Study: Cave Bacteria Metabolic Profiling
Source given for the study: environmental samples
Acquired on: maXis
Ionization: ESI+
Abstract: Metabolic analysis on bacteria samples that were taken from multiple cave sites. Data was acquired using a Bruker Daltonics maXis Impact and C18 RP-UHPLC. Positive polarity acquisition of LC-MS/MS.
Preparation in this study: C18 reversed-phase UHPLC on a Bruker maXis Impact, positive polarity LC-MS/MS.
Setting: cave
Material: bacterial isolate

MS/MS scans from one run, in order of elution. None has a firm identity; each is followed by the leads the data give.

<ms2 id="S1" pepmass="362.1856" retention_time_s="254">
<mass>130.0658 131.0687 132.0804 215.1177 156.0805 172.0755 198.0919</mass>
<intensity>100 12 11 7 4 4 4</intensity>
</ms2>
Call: Tentative composition C22H24N3O2+. Confidence 0.69.
Peak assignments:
130.0658 C9H8N+
132.0804 C9H10N+
156.0805 C11H10N+
172.0755 C11H10NO+
215.1177 C13H15N2O+

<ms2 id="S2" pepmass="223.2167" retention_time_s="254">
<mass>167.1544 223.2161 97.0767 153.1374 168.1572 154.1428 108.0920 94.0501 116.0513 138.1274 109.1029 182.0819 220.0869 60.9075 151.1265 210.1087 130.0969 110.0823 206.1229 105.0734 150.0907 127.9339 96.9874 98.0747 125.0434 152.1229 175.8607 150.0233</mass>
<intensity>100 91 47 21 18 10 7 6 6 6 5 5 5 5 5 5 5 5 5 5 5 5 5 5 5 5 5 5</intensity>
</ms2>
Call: Tentative composition C14H27N2+. Confidence 0.57.
Peak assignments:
97.0767 C5H9N2+
109.1029 C8H13+
138.1274 C9H16N+
153.1374 C9H17N2+
167.1544 C10H19N2+
223.2161 precursor

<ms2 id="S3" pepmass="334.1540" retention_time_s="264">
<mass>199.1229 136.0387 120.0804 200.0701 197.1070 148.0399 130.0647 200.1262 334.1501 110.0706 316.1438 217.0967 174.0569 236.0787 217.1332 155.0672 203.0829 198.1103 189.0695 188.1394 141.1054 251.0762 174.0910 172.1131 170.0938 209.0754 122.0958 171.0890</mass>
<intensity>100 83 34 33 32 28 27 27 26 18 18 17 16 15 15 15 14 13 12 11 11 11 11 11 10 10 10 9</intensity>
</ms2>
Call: [M+H]+ of C20H19N3O2, probably Tilivalline, O=C1c2cccc(O)c2NC(c2c[nH]c3ccccc23)C2CCCN12. Confidence 0.75.
Structure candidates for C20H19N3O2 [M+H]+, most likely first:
0.75 Tilivalline, O=C1c2cccc(O)c2NC(c2c[nH]c3ccccc23)C2CCCN12
0.25 not listed
Peak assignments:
110.0706 C5H8N3+
120.0804 C8H10N+
122.0958 C8H12N+
130.0647 C9H8N+ indolylmethyl (quinolinium)
136.0387 C7H6NO2+
148.0399 C8H6NO2+
170.0938 C7H12N3O2+
172.1131 C12H14N+
174.0569 C10H8NO2+
174.0910 C11H12NO+
189.0695 C15H9+
197.1070 C13H13N2+
199.1229 C13H15N2+
200.0701 C12H10NO2+
203.0829 C11H11N2O2+
217.0967 C12H13N2O2+
316.1438 C20H18N3O+

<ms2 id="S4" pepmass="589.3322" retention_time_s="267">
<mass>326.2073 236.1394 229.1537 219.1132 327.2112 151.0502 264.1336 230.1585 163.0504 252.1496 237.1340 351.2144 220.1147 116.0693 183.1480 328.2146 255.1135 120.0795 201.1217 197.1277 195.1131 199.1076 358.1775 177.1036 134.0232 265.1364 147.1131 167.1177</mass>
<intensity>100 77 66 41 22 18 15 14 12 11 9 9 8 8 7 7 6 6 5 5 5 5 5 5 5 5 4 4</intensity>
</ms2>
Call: Ion C29H45N6O7+, likely [M+H]+ of C29H44N6O7; structure open. Confidence 0.82.
Peak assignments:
120.0795 C8H10N+
134.0232 C7H4NO2+
147.1131 C6H15N2O2+
151.0502 C7H7N2O2+
163.0504 C8H7N2O2+
167.1177 C9H15N2O+
177.1036 C10H13N2O+
195.1131 C10H15N2O2+
197.1277 C10H17N2O2+
199.1076 C9H15N2O3+
219.1132 C12H15N2O2+
229.1537 C11H21N2O3+
236.1394 C12H18N3O2+
252.1496 C16H18N3+
255.1135 C15H15N2O2+
264.1336 C13H18N3O3+
358.1775 C19H24N3O4+

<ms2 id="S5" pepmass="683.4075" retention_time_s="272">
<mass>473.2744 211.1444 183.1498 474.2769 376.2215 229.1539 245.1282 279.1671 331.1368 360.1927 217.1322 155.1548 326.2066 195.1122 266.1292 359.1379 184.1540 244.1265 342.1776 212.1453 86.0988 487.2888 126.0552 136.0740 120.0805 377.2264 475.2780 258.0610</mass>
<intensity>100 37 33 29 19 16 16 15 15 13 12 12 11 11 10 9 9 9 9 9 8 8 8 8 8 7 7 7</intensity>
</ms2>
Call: Small ions: 155.1548 C9H19N2+. No formula scored well. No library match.

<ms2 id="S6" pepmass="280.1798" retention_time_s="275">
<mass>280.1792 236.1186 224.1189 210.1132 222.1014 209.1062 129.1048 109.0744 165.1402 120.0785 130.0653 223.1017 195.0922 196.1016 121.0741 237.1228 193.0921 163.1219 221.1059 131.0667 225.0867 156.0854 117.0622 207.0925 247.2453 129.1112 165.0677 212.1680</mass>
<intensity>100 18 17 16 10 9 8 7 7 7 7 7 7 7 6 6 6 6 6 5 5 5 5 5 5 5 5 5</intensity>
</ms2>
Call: Losses from the precursor: C4H8 to 224.1189, C3H9N to 221.1059. Ranked ion formulas (unconfirmed): C18H22N3+ 0.63. If right, neutral C18H21N3, [M+H]+. Assuming C18H22N3+: assigned ions: 236.1186 C15H14N3+, 224.1189 C14H14N3+, 222.1014 C14H12N3+, 221.1059 C15H13N2+, 209.1062 C14H13N2+, 207.0925 C14H11N2+, 195.0922 C13H11N2+, 165.1402 C10H17N2+, 163.1219 C10H15N2+, 130.0653 C9H8N+, 109.0744 C6H9N2+. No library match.

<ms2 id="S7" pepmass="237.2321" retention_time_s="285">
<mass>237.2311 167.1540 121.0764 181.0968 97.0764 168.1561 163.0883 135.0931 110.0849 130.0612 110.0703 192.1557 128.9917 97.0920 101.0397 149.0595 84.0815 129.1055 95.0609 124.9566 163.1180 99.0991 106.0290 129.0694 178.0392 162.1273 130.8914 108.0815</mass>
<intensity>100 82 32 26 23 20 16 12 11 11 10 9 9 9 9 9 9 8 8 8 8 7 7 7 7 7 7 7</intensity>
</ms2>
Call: Small ions: 108.0815 C7H10N+, 84.0815 C5H10N+. No formula scored well. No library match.

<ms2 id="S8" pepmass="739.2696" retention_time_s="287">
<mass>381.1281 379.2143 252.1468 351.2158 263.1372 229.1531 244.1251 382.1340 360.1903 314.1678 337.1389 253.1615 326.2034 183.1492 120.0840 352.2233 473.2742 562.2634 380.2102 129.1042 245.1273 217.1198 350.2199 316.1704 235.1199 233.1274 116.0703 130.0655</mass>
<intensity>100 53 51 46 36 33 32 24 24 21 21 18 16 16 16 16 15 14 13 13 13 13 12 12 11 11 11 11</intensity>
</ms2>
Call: Small ions: 129.1042 C6H13N2O+, 116.0703 C5H10NO2+. No formula scored well. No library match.

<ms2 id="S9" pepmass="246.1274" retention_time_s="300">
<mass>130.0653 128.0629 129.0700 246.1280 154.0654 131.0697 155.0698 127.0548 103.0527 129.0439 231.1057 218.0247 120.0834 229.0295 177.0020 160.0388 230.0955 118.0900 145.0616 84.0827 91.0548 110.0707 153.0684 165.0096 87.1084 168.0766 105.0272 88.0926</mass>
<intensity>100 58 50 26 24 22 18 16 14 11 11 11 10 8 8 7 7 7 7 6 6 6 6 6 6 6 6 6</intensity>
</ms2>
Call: Tentative composition C18H16N+. Confidence 0.71.
Peak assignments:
91.0548 C7H7+
103.0527 C8H7+
127.0548 C10H7+
129.0700 C10H9+
130.0653 C9H8N+
153.0684 C12H9+
154.0654 C11H8N+
230.0955 C17H12N+
246.1280 precursor

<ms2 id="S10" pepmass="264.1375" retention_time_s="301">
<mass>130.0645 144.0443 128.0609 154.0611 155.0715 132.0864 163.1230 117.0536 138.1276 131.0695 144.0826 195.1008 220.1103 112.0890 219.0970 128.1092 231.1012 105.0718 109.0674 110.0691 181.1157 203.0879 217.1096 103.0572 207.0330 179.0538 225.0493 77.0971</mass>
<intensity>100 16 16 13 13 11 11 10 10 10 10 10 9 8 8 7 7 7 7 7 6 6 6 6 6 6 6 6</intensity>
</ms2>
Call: Tentative composition C18H18NO+. Another ion of the same compound would help confirm this. Confidence 0.62.
Peak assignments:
105.0718 C8H9+
130.0645 C9H8N+
144.0443 C9H6NO+
144.0826 C10H10N+
203.0879 C16H11+
220.1103 C16H14N+

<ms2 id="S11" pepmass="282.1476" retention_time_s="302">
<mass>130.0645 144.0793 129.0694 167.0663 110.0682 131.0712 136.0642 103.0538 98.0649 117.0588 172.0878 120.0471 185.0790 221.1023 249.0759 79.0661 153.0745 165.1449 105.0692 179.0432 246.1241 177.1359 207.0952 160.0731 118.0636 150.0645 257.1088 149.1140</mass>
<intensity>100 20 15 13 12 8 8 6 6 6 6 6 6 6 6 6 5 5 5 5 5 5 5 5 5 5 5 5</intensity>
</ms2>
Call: Ion C18H20NO2+, likely [M+H]+ of C18H19NO2; structure open. A better scan would help confirm this. Confidence 0.93.
Structure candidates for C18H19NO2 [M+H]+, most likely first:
0.17 1-(1H-indol-3-yl)-4-phenylbutane-2,3-diol, OC(Cc1ccccc1)C(O)Cc1c[nH]c2ccccc12 (in silico)
0.83 not listed
Peak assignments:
103.0538 C8H7+
105.0692 C8H9+
118.0636 C8H8N+
129.0694 C10H9+
130.0645 C9H8N+
144.0793 C10H10N+

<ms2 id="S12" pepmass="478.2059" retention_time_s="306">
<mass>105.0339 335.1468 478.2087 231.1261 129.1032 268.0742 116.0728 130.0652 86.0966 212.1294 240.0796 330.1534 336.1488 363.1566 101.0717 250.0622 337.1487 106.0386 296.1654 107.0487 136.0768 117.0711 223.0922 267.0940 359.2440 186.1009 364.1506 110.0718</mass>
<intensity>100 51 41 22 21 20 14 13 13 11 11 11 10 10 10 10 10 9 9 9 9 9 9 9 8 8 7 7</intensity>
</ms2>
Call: Small ions: 101.0717 C4H9N2O+, 86.0966 C5H12N+. No formula scored well. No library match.

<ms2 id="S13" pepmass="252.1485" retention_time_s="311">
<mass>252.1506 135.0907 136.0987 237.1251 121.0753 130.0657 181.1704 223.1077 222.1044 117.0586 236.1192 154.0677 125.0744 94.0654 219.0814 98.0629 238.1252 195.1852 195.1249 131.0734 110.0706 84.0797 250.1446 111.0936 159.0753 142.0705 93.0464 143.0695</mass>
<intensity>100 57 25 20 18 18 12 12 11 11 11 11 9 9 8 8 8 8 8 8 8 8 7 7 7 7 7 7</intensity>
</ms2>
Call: Ranked ion formulas (unconfirmed): C16H18N3+ 0.63. If right, neutral C16H17N3, [M+H]+. Assuming C16H18N3+: peaks explained: 236.1192 C15H14N3+, 222.1044 C14H12N3+, 135.0907 C8H11N2+, 130.0657 C9H8N+, 121.0753 C7H9N2+, 111.0936 C6H11N2+, 110.0706 C5H8N3+, 94.0654 C6H8N+, 93.0464 C5H5N2+, 84.0797 C5H10N+. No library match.

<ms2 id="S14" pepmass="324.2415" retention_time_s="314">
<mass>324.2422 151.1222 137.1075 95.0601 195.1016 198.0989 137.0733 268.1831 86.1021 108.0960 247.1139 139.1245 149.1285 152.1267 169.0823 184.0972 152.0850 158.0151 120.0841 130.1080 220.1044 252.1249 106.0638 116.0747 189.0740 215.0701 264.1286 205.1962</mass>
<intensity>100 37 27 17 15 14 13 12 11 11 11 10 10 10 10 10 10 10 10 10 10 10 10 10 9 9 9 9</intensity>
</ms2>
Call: Small ions: 139.1245 C8H15N2+. No formula scored well. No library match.

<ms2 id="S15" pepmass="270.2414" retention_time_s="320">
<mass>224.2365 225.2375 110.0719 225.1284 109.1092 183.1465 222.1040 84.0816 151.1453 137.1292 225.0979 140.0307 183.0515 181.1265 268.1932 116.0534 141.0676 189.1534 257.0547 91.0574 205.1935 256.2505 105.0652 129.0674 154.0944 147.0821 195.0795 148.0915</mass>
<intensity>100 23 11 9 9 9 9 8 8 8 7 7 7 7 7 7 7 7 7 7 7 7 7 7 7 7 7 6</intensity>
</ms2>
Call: Tentative composition C16H32NO2+. Confidence 0.81.
Peak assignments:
84.0816 C5H10N+
205.1935 C15H25+
224.2365 C15H30N+

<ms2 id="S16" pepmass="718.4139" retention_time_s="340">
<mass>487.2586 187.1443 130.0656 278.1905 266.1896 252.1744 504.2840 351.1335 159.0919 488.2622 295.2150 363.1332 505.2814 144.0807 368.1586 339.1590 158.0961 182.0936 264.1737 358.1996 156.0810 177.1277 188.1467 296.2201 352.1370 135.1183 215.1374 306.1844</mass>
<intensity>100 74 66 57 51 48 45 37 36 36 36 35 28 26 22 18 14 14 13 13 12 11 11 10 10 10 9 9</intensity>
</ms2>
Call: Small ions: 135.1183 C10H15+. No formula scored well. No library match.

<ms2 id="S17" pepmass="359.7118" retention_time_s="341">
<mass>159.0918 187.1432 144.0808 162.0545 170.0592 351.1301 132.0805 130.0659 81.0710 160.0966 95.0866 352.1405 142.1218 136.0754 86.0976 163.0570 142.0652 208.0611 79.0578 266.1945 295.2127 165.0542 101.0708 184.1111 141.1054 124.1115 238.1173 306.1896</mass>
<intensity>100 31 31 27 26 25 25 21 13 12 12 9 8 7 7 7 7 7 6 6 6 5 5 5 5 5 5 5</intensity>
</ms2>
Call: Small ions: 101.0708 C4H9N2O+, 95.0866 C7H11+, 86.0976 C5H12N+, 81.0710 C6H9+. No formula scored well. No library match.

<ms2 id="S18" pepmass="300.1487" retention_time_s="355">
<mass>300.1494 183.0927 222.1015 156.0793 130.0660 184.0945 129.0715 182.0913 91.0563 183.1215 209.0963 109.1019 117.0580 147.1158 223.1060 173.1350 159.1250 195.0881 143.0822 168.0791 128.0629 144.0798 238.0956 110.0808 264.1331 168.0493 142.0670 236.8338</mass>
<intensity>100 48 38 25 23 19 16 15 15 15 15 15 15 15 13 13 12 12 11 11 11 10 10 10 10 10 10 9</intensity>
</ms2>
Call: The ion is C20H18N3+. A better scan would help confirm this.

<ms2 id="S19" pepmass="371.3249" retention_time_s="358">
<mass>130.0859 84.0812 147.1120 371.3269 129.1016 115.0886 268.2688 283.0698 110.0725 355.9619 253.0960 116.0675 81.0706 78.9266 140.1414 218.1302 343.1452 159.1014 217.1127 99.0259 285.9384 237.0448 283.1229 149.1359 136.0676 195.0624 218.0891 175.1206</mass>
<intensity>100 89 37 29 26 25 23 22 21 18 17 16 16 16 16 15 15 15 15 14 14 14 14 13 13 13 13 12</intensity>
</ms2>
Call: Tentative composition C21H43N2O3+. Confidence 0.57.
Peak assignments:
81.0706 C6H9+
84.0812 C5H10N+
115.0886 C5H11N2O+
129.1016 C6H13N2O+
130.0859 C6H12NO2+
147.1120 C6H15N2O2+
159.1014 C8H15O3+
371.3269 precursor
